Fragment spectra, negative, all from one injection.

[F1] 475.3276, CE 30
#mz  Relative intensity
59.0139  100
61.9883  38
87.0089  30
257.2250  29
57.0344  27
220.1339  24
Not annotated. The spectrum may be mixed. tR 215 s.

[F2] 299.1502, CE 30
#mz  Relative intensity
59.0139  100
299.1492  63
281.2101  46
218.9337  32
Ion formula probably C15H23O6-. Another ion of the same compound would help confirm this. (p = 0.71) The spectrum may be mixed. tR 215 s.

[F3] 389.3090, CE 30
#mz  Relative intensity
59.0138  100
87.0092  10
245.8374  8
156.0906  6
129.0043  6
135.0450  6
Ion formula probably C21H42NO5-. What was isolated is the M+1 isotope of that ion. (p = 0.70) The spectrum may be mixed. tR 215 s.

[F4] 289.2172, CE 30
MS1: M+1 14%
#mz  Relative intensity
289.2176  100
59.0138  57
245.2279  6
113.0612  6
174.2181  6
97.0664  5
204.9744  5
Precursor loses CO2 to 245.2279. Ion formula probably C19H29O2-. (p = 0.54). tR 215 s.

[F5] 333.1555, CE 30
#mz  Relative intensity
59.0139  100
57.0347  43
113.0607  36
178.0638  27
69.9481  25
Ion formula probably C15H25O8-. This scan alone may not settle the call. (p = 0.89) The spectrum may be mixed. tR 215 s.

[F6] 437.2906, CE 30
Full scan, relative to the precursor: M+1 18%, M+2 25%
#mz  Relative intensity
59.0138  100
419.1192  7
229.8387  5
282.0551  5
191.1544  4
Ion formula probably C25H41O6-. This scan alone may not settle the call. (p = 0.87). tR 216 s.

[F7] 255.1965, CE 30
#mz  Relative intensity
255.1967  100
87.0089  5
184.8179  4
The ion is C15H27O3-. This scan alone may not settle the call. (p = 0.96) The spectrum may be mixed. tR 216 s.

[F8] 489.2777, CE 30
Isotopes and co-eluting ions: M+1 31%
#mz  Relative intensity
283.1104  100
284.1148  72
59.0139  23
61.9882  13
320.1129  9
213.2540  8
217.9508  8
Ion formula probably C28H42O5P-. This scan alone may not settle the call. (p = 0.76). tR 216 s.

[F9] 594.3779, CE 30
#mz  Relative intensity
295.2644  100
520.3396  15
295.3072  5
Tentatively the lipid LPC 19:1 (C27H54NO7P, [M+CH3COO]-). (p = 0.57). tR 217 s.

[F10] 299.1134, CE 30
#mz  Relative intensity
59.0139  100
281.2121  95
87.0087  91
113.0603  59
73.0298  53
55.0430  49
The ion is C14H19O7-. This scan alone may not settle the call. (p = 0.90) The spectrum may be mixed. tR 217 s.

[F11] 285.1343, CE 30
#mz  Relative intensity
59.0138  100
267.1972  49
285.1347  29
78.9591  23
Ion formula probably C14H21O6-. (p = 0.64) The spectrum may be mixed. tR 217 s.

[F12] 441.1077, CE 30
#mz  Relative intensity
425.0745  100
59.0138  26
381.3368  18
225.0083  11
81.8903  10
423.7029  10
Ion formula probably C20H18ClN6O4-. This scan alone may not settle the call. The spectrum may be mixed. tR 217 s.

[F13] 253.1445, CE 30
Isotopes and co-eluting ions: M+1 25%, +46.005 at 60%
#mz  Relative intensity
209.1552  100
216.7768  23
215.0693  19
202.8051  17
Precursor loses CO2 to 209.1552. C14H21O4-; most likely C14H22O4 as [M-H]-. No structure assigned. (p = 0.81). tR 217 s.
Chance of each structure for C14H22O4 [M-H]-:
26% C=C1C(=O)OC(CCCCCCCC)C1C(=O)O
3% 4-methyl-2-octyl-5-oxo-2H-furan-3-carboxylic acid, CCCCCCCCC1OC(=O)C(C)=C1C(=O)O
71% something else

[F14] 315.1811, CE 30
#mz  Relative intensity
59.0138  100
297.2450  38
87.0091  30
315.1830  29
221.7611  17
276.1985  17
Ion formula probably C16H27O6-. (p = 0.65) The spectrum may be mixed. tR 217 s.

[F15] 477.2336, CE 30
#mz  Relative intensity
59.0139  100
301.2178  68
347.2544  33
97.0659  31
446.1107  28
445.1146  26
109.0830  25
The ion is C22H37O11-. This scan alone may not settle the call. (p = 0.94) The spectrum may be mixed. tR 217 s.

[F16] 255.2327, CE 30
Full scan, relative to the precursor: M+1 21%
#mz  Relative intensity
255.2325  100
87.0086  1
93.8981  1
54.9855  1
Ion formula probably C16H31O2-. This scan alone may not settle the call. tR 218 s.

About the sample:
Species: Caenorhabditis elegans
Mass spectrometer: Thermo Orbitrap ID-X Tribrid
Study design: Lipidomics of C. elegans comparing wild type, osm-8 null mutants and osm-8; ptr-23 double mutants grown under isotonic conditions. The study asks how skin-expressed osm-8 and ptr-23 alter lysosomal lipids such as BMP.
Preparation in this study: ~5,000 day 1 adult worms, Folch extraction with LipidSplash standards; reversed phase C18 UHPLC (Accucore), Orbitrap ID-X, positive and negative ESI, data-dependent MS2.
Medium: NGM plates with OP50, 51 mM NaCl
Genotype: wild type
Time: day 1 adult
Material: whole worms (day 1 adults)
Method: negative mode lipidomics, C18
Study: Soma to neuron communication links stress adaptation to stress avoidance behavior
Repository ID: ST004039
